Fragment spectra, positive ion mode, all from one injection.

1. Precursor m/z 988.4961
865.408	5
650.310	5
649.306	13	C30H49O15+
477.233	5
434.210	6
433.207	25
389.180	8
261.133	12	C12H21O6+
217.107	37	C10H17O5+
173.081	29
156.074	9
155.070	100
111.044	14	C6H7O2+
83.050	6	C5H7O+
-> C44H78NO23+; most likely C44H74O23 as [M+NH4]+. No structure assigned. Eluted at 4.8 min.

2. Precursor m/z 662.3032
645.276	48	C31H41N4O11+ loss of NH3
365.170	65
323.113	29
281.113	29
259.107	43
219.076	97	C11H11N2O3+
217.107	100	C10H17O5+
193.097	54	C10H13N2O2+
173.081	46
155.070	99
149.071	77	C8H9N2O+
111.044	33	C6H7O2+
107.071	25	C4H11O3+
89.060	24	C4H9O2+
-> Tentative composition C31H44N5O11+. Eluted at 4.8 min.

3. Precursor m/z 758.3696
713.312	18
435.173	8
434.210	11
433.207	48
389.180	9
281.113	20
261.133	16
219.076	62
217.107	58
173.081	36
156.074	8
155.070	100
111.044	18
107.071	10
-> Losses from the precursor: C2H7N to 713.312. Fragments with one fitting formula: 107.071 C4H11O3+. Eluted at 4.8 min.

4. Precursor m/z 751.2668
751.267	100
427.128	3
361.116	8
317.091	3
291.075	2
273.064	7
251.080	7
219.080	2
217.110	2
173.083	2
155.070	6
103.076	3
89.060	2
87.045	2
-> Fragments with one fitting formula: 89.060 C4H9O2+, 87.045 C4H7O2+. Eluted at 4.8 min.

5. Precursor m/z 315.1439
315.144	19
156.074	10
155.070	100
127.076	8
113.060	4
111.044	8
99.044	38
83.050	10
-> Ranked ion formulas (unconfirmed): C15H23O7+ (score 0.48, explains 86%). Eluted at 4.8 min.

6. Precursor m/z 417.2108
417.211	31	precursor
345.154	18	C16H25O8+ loss of C4H8O
218.110	7
217.107	50	C10H17O5+
183.102	7	C10H15O3+
174.084	8
173.081	82
156.074	10
155.070	100
147.065	7	C6H11O4+
129.055	22	C6H9O3+
111.044	40	C6H7O2+
101.060	12	C5H9O2+
83.050	11	C5H7O+
-> C20H33O9+; most likely C20H32O9 as [M+H]+. No structure assigned. Eluted at 4.8 min.
Chance of each structure for C20H32O9 [M+H]+: O=C1CCCCC(=O)OCCOCCOC(=O)CCCCC(=O)OCCCCO1 (in silico) (0.12) | CC1CCOC(=O)CCCCC(=O)OCCOCCOC(=O)CCCCC(=O)O1 (in silico) (0.03) | other (0.85)

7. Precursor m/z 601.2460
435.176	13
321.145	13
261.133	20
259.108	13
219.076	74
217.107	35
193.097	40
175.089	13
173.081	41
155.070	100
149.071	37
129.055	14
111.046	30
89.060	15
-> Fragments with one fitting formula: 89.060 C4H9O2+. Eluted at 4.9 min.

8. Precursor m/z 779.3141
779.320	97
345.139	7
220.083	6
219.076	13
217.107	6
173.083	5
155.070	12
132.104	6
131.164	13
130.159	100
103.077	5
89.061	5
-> Fragments with one fitting formula: 130.159 C8H20N+, 89.061 C4H9O2+. Eluted at 4.9 min.

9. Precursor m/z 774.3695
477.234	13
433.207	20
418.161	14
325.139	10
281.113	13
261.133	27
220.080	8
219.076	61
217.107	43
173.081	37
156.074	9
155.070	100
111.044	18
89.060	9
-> Fragments with one fitting formula: 89.060 C4H9O2+. Eluted at 4.9 min.

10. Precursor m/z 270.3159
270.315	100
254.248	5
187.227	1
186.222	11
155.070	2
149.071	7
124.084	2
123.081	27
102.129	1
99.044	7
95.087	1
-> Tentative composition C18H40N+. Eluted at 4.9 min.

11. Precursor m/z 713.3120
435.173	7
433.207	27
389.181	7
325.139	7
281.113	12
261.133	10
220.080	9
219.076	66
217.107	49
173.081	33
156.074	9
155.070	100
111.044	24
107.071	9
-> Fragments with one fitting formula: 107.071 C4H11O3+. Eluted at 4.9 min.

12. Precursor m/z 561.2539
561.254	12	precursor
345.154	4	C16H25O8+
218.110	4
217.107	34	C10H17O5+
174.084	10
173.081	100
156.074	10
155.070	99
129.055	7	C6H9O3+
127.075	5	C7H11O2+
111.044	23	C6H7O2+
101.060	5	C5H9O2+
83.050	9	C5H7O+
-> Tentative composition C26H41O13+. Another ion of the same compound would help confirm this. Eluted at 4.9 min.

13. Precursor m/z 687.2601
687.262	100	precursor
669.302	1
389.180	1	C18H29O9+
281.118	1
273.069	1
251.080	1	C9H15O8+
219.076	3
217.107	3	C10H17O5+
173.081	2
156.076	1
155.070	8
149.071	1
111.044	1	C6H7O2+
101.061	1	C5H9O2+
-> Tentative composition C30H48KO15+. Another ion of the same compound would help confirm this. Eluted at 4.9 min.

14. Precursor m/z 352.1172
352.116	16	precursor
289.037	16
271.026	16
267.052	7
266.080	15
189.048	5
179.000	18
167.035	5	C8H7O4+ loss of C10H12NNaO
156.074	10
155.070	100
145.022	8
129.055	7
111.044	17	C6H7O2+
83.050	18	C5H7O+
-> Tentative composition C18H19NNaO5+. Eluted at 4.9 min.

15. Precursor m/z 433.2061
433.207	28	precursor
389.180	7	C18H29O9+ loss of C2H4O
217.107	15	C10H17O5+
173.081	21
156.074	10
155.070	100
127.075	5	C7H11O2+
111.044	17	C6H7O2+
83.050	7	C5H7O+
-> [M+H]+ of C20H32O10; best candidate, uncertain: 1,4,7,14,17,20-hexaoxacyclohexacosane-8,13,21,26-tetrone, O=C1CCCCC(=O)OCCOCCOC(=O)CCCCC(=O)OCCOCCO1. Class: Carboxylic acids and derivatives. Eluted at 4.9 min.
Chance of each structure for C20H32O10 [M+H]+: 1,4,7,14,17,20-hexaoxacyclohexacosane-8,13,21,26-tetrone, O=C1CCCCC(=O)OCCOCCOC(=O)CCCCC(=O)OCCOCCO1 (0.67) | other (0.33)

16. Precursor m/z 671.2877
455.198	9	C22H31O10+
375.099	34
351.119	89
348.130	12
347.130	9
292.169	7
261.137	7	C12H21O6+
168.199	8
167.946	17
167.828	14
167.816	15
155.071	100
111.045	16	C6H7O2+
-> C30H48NaO15+; most likely C30H48O15 as [M+Na]+. No structure assigned. Class: Carboxylic acids and derivatives. Another ion of the same compound would help confirm this. Eluted at 5.0 min.

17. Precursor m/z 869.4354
433.207	7
389.180	6
261.133	10	C12H21O6+
217.107	28	C10H17O5+
199.096	5	C10H15O4+
173.081	35
156.074	8
155.070	100
137.060	6	C8H9O2+
133.086	5
129.055	5	C6H9O3+
111.044	17	C6H7O2+
89.060	12	C4H9O2+
83.050	7	C5H7O+
-> Tentative composition C40H69O20+. Another ion of the same compound would help confirm this. Eluted at 5.0 min.

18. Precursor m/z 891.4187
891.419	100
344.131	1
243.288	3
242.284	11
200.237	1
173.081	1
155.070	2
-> Tentative composition C40H68NaO20+. Another ion of the same compound would help confirm this. Eluted at 5.0 min.

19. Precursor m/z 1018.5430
433.206	6
389.180	5
261.133	10	C12H21O6+
217.107	26	C10H17O5+
199.096	6	C10H15O4+
173.081	35
156.073	8
155.070	100
137.060	8	C8H9O2+
133.086	9
129.055	5	C6H9O3+
111.044	17	C6H7O2+
89.060	18	C4H9O2+
83.050	7	C5H7O+
-> Tentative composition C46H84NO23+. Eluted at 5.0 min.

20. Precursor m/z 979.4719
979.471	100	precursor
433.215	1
365.170	2
261.137	1	C12H21O6+
259.108	3
219.080	1
217.107	4
193.097	2
173.083	3
156.073	2
155.070	9
149.073	2
111.044	2	C6H7O2+
89.061	1	C4H9O2+
-> Tentative composition C44H76NaO22+. Another ion of the same compound would help confirm this. Eluted at 5.0 min.

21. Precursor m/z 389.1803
389.180	38	precursor
345.154	5	C16H25O8+ loss of C2H4O
261.133	4	C12H21O6+ loss of C6H8O3
217.107	18	C10H17O5+ loss of C8H12O4
173.081	33
156.074	11
155.070	100
149.023	29	C8H5O3+
129.055	6	C6H9O3+
127.075	5	C7H11O2+
111.044	17	C6H7O2+
101.060	4	C5H9O2+
83.050	9	C5H7O+
-> [M+H]+ of C18H28O9; best candidate, uncertain: 1,4,7,14,17-pentaoxacyclotricosane-8,13,18,23-tetrone, O=C1CCCCC(=O)OCCOC(=O)CCCCC(=O)OCCOCCO1. Eluted at 5.0 min.
Chance of each structure for C18H28O9 [M+H]+: 1,4,7,14,17-pentaoxacyclotricosane-8,13,18,23-tetrone, O=C1CCCCC(=O)OCCOC(=O)CCCCC(=O)OCCOCCO1 (0.65) | other (0.35)

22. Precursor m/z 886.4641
869.437	7	C40H69O20+ loss of NH3
433.206	8
389.180	7
261.133	10	C12H21O6+
217.107	32	C10H17O5+
199.097	5	C10H15O4+
173.081	37
156.074	9
155.070	100
137.060	6	C8H9O2+
133.086	6
111.044	17	C6H7O2+
89.060	14	C4H9O2+
83.050	6	C5H7O+
-> Tentative composition C40H72NO20+. Eluted at 5.0 min.

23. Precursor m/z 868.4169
617.280	7	C29H45O14+
433.206	18
401.180	29
389.180	9
261.133	8	C12H21O6+
229.107	8	C11H17O5+
217.107	39	C10H17O5+
185.081	15	C9H13O4+
173.081	49
156.073	8
155.070	100
129.055	15	C6H9O3+
111.044	33	C6H7O2+
83.050	9	C5H7O+
-> Tentative composition C39H66NO20+. Eluted at 5.0 min.

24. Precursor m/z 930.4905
433.206	8
389.180	7
261.133	10	C12H21O6+
217.107	29	C10H17O5+
199.096	6	C10H15O4+
173.081	38
156.074	9
155.070	100
137.060	7	C8H9O2+
133.086	8
129.055	5	C6H9O3+
111.044	15	C6H7O2+
89.060	15	C4H9O2+
83.050	5	C5H7O+
-> Tentative composition C42H76NO21+. Eluted at 5.1 min.

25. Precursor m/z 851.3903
433.207	15
402.184	6
401.180	27
389.180	9
229.107	11	C11H17O5+
217.107	38	C10H17O5+
185.081	13	C9H13O4+
173.081	52
156.073	8
155.070	100
129.055	18	C6H9O3+
111.044	39	C6H7O2+
101.060	7	C5H9O2+
83.050	9	C5H7O+
-> Tentative composition C39H63O20+. Eluted at 5.1 min.

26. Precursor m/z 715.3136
715.314	100	precursor
261.133	4
219.076	8
218.111	3
217.107	11
208.102	5
173.081	12
156.076	5
155.070	32
133.088	3
129.056	3	C6H9O3+
111.044	8	C6H7O2+
103.076	3	C5H11O2+
89.060	6	C4H9O2+
-> C32H52NaO16+; most likely C32H52O16 as [M+Na]+. No structure assigned. Class: Carboxylic acids and derivatives. Another ion of the same compound would help confirm this. Eluted at 5.1 min.

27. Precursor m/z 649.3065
649.306	13	precursor
217.107	27	C10H17O5+
173.081	24
156.074	9
155.070	100
127.075	5	C7H11O2+
111.044	16	C6H7O2+
83.050	7	C5H7O+
-> Tentative composition C30H49O15+. Eluted at 5.1 min.
Chance of each structure for C30H48O15 [M+H]+: O=C1CCCCC(=O)OCCOCCOC(=O)CCCCC(=O)OCCOCCOC(=O)CCCCC(=O)OCCOCCO1 (in silico) (0.22) | other (0.78)

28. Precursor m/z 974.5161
433.207	7
389.181	7
261.133	13	C12H21O6+
217.107	32	C10H17O5+
199.096	7	C10H15O4+
173.081	42
156.074	8
155.070	100
137.060	6	C8H9O2+
133.086	8
129.055	7	C6H9O3+
111.044	16	C6H7O2+
89.060	16	C4H9O2+
83.050	7	C5H7O+
-> Tentative composition C44H80NO22+. Eluted at 5.1 min.

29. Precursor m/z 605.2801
605.280	11	precursor
389.180	6	C18H29O9+
218.110	5
217.107	40	C10H17O5+
199.096	4	C10H15O4+
173.081	42
156.074	9
155.070	100
149.071	9
129.055	6	C6H9O3+
127.075	5	C7H11O2+
123.092	8
111.044	19	C6H7O2+
83.050	8	C5H7O+
-> Tentative composition C28H45O14+. This scan alone may not settle the call. Eluted at 5.1 min.

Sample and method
Organism or sample type: Homo sapiens
MS platform: Q Exactive
Preparation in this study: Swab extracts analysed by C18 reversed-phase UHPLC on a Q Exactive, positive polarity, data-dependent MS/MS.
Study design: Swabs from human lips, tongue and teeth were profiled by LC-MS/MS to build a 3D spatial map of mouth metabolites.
Method: C18 RP-UHPLC, Q Exactive, positive mode
Material: mouth swab
Title: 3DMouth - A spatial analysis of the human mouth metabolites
